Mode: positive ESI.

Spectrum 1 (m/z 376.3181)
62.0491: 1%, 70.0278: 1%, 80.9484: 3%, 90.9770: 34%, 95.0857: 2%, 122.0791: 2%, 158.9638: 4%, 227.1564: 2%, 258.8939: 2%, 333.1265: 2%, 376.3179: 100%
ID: Composition C22H43NNaO2+; not identified further. This ion alone may not settle the call. Elutes at 6.7 min.

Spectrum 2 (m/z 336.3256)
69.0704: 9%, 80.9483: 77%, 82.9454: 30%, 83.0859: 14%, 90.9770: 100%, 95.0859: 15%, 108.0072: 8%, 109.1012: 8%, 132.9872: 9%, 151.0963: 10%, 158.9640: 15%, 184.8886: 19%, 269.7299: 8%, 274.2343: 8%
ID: Best ion formula, uncertain: C22H42NO+. Possibly formed in the source. Some main peaks are unassigned, so the spectrum may be mixed. Elutes at 6.7 min.

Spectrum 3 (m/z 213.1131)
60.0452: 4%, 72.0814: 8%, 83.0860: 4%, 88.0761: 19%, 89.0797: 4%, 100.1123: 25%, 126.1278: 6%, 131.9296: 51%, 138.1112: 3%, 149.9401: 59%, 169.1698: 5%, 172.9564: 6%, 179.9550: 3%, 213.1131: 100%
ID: Likely inorganic or metal-containing ion. This scan alone may not settle the call. Estimated probability 0.78. Elutes at 6.7 min.

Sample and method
Source: Homo sapiens
Mass spectrometer: Q Exactive
Material: blood plasma
Project: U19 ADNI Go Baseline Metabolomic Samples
Keywords: plasma
Repository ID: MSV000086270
